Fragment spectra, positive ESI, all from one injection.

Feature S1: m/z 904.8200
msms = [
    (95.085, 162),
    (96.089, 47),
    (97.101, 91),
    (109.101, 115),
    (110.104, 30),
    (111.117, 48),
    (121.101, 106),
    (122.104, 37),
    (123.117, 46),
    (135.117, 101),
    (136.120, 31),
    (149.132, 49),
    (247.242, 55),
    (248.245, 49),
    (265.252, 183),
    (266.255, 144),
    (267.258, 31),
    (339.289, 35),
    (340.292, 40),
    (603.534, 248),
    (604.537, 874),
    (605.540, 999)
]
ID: Fragments with one fitting formula: 135.117 C10H15+, 121.101 C9H13+, 109.101 C8H13+, 97.101 C7H13+, 95.085 C7H11+. Formula: undetermined. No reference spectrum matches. Elutes at 4292 s.

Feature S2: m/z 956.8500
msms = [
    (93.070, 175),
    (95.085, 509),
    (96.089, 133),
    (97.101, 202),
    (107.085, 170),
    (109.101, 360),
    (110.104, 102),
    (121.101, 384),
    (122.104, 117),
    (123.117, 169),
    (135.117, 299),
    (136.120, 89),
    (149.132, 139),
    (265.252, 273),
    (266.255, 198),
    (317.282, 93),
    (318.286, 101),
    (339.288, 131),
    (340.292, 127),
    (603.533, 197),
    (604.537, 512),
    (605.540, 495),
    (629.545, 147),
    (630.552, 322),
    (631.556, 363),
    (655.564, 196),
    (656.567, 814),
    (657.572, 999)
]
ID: Tentative composition C61H112NO6+. The selected precursor is its M+2 isotope peak. Elutes at 4310 s.

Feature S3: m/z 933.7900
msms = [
    (577.651, 41),
    (599.643, 371),
    (600.619, 80),
    (605.666, 39),
    (623.631, 74, "C41H83O3+"),
    (625.628, 229),
    (626.624, 58),
    (627.653, 386),
    (628.679, 91),
    (629.703, 85),
    (649.656, 564),
    (650.593, 161, "C43H79NaO2+•"),
    (651.643, 999),
    (652.649, 242),
    (653.656, 122),
    (655.701, 41),
    (677.646, 423, "C44H85O4+"),
    (678.653, 116),
    (679.721, 60),
    (916.056, 48),
    (917.043, 51)
]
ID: Tentative composition C59H106NaO6+. Elutes at 4316 s.

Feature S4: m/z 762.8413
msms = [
    (268.299, 48, "C18H38N+"),
    (296.331, 88, "C20H42N+"),
    (450.503, 16),
    (478.534, 16),
    (492.550, 35, "C34H70N+"),
    (506.565, 510, "C35H72N+"),
    (507.568, 138),
    (510.560, 46, "C34H72NO+"),
    (520.581, 19),
    (534.597, 266, "C37H76N+"),
    (535.600, 80),
    (538.591, 23, "C36H76NO+"),
    (744.831, 173, "C52H106N+ (loss of H2O)"),
    (745.835, 87),
    (762.842, 999, "C52H108NO+ precursor")
]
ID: Tentatively hexadecyl-hydroxy-dioctadecylazanium, CCCCCCCCCCCCCCCCCC[N+](O)(CCCCCCCCCCCCCCCC)CCCCCCCCCCCCCCCCCC or a related isomer (C52H108NO, [M]+). Estimated probability 0.68. Elutes at 4331 s.
Possible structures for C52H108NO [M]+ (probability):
hexadecyl-hydroxy-dioctadecylazanium, CCCCCCCCCCCCCCCCCC[N+](O)(CCCCCCCCCCCCCCCC)CCCCCCCCCCCCCCCCCC, p=0.68
something else, p=0.32

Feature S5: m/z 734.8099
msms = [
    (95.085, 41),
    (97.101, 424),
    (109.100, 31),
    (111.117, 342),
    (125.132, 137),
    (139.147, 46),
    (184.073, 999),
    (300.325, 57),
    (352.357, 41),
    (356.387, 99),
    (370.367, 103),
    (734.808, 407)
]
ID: Fragments with one fitting formula: 125.132 C9H17+, 111.117 C8H15+, 97.101 C7H13+. Formula: undetermined. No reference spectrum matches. Elutes at 4346 s.

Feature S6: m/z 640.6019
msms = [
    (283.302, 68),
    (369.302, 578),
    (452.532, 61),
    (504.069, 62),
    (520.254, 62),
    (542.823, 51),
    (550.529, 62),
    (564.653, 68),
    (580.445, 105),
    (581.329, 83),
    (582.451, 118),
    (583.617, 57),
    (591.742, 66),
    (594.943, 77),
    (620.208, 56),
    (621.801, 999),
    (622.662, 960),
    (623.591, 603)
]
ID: Likely inorganic or metal-containing ion. Estimated probability 0.65. Elutes at 4364 s.

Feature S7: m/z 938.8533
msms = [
    (571.621, 75),
    (572.590, 44),
    (599.590, 272),
    (600.571, 140, "C40H74NO2+"),
    (601.656, 38),
    (615.663, 36),
    (625.665, 78, "C45H85+"),
    (626.716, 52),
    (627.617, 385),
    (628.628, 227),
    (629.729, 46),
    (633.699, 45),
    (634.729, 33),
    (653.629, 339),
    (654.642, 241),
    (655.655, 999),
    (656.657, 369),
    (657.693, 53),
    (659.673, 33),
    (681.643, 483, "C46H83NO2+•"),
    (682.664, 219, "C47H86O2+•"),
    (683.711, 85),
    (684.718, 40),
    (709.744, 64, "C47H97O3+"),
    (710.659, 33),
    (920.207, 32),
    (921.044, 68),
    (921.950, 138)
]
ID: Tentative composition C61H112NO5+. A better scan would help confirm this. Estimated probability 0.70. Elutes at 4367 s.

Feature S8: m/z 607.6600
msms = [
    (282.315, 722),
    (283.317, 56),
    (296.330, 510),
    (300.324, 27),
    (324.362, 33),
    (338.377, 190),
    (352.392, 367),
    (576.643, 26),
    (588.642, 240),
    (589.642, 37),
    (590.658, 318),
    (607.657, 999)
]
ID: Ranked ion formulas (unconfirmed): C39H83N4+ 0.08. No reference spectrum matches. Elutes at 4367 s.

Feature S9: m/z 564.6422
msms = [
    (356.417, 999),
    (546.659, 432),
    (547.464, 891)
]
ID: Tentative composition C39H82N+. Elutes at 4397 s.

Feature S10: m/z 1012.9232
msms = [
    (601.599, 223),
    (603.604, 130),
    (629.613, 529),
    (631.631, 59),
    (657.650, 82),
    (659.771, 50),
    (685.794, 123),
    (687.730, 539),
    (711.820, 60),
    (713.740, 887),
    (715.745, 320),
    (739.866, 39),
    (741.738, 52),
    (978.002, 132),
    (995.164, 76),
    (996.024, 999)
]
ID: Tentative composition C65H122NO6+. Elutes at 4407 s.

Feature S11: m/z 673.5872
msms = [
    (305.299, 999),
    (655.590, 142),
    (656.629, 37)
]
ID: The ion is C45H78NaO2+. A better scan would help confirm this. Much of the strong signal is not assigned to this ion. Elutes at 4422 s.

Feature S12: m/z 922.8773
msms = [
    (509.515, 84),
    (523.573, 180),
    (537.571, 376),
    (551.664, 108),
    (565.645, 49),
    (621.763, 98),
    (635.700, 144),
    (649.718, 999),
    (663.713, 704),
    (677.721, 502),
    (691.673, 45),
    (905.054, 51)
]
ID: Ion C58H116NO6+, likely [M+NH4]+ of C58H112O6; structure open. Elutes at 4427 s.

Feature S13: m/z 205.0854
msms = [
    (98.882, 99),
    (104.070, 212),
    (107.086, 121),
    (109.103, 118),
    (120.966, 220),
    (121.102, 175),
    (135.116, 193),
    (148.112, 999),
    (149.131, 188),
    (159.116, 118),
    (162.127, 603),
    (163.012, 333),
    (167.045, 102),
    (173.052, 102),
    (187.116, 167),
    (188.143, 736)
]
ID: Fragments with one fitting formula: 121.102 C9H13+, 107.086 C8H11+. Formula: undetermined. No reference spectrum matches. Elutes at 4443 s.

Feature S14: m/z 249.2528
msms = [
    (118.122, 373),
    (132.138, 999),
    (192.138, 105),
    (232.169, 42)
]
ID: Fragments with one fitting formula: 132.138 C7H18NO+, 118.122 C6H16NO+. Formula: undetermined. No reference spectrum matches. Elutes at 4455 s.

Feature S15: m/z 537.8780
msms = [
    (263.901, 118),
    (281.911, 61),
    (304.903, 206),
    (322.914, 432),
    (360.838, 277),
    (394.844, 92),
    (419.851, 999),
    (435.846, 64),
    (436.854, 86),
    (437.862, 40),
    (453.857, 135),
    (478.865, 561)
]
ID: Likely inorganic or metal-containing ion. Estimated probability 0.80. Elutes at 4499 s.

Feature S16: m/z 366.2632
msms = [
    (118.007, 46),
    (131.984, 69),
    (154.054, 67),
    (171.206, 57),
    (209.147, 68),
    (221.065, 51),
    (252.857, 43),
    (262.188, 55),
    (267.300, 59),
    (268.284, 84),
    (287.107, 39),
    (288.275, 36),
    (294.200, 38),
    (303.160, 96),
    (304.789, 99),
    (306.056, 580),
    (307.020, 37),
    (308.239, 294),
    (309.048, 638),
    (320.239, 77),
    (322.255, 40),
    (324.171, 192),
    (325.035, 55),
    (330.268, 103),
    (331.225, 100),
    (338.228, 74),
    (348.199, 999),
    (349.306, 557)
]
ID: Tentative composition C21H36NO4+. A better scan would help confirm this. Much of the strong signal is not assigned to this ion. Elutes at 4541 s.

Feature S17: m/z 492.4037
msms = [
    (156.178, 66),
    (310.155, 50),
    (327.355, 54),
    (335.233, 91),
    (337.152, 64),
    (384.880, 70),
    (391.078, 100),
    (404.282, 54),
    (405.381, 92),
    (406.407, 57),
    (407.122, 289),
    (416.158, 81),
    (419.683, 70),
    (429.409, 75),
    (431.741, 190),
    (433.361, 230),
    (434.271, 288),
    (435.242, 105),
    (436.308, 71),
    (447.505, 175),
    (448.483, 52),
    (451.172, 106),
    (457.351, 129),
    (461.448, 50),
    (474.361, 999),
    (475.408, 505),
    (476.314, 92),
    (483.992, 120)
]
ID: Tentative composition C30H54NO4+. Much of the strong signal is not assigned to this ion. Elutes at 4613 s.

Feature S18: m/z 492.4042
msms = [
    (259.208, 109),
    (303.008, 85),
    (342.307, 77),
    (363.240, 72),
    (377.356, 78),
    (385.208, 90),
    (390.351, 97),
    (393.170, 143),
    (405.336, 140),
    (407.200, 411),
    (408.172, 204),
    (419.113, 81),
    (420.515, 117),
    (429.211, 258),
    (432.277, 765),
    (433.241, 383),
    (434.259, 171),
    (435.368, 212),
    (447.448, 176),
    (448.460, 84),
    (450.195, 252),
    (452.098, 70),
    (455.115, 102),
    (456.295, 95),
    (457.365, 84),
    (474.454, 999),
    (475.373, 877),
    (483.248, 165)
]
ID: Tentative composition C30H54NO4+. Much of the strong signal is not assigned to this ion. Elutes at 4700 s.

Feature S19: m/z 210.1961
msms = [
    (91.054, 81, "C7H7+"),
    (96.081, 183, "C6H10N+"),
    (98.096, 68, "C6H12N+"),
    (100.112, 90, "C6H14N+"),
    (109.101, 88, "C8H13+"),
    (110.096, 130, "C7H12N+"),
    (112.075, 93),
    (113.107, 680, "C6H13N2+ (loss of C6H11N)"),
    (124.111, 152, "C8H14N+ (loss of C4H10N2)"),
    (125.096, 213),
    (125.107, 69, "C7H13N2+ (loss of C5H11N)"),
    (126.091, 68),
    (136.112, 74, "C9H14N+ (loss of C3H10N2)"),
    (150.128, 137, "C10H16N+ (loss of C2H8N2)"),
    (151.087, 84),
    (151.123, 999, "C9H15N2+ (loss of C3H9N)"),
    (153.138, 275, "C9H17N2+ (loss of C3H7N)"),
    (154.122, 355),
    (154.142, 437),
    (165.164, 74),
    (168.138, 780),
    (169.096, 148),
    (169.132, 181),
    (187.976, 177),
    (193.130, 86),
    (193.169, 644, "C12H21N2+ (loss of NH3)"),
    (194.153, 318),
    (205.987, 80)
]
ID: Ion C12H24N3+, likely [M+H]+ of C12H23N3; structure open. A better scan would help confirm this. Estimated probability 0.79. Elutes at 4721 s.

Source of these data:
Sample origin: Homo sapiens
Mass spectrometer: LTQ Orbitrap Velos
Study design: Primary human airway epithelial cells were infected with icMERS-CoV or mock-infected and collected over a time course (0 to 48 h) for lipidomics. The design allows comparison of infected versus mock cells at matched time points.
Material: primary human airway epithelial cells
Method: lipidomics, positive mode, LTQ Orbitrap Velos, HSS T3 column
Treatment: mock infection
Extract: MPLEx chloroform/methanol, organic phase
Time: 36 h
Title: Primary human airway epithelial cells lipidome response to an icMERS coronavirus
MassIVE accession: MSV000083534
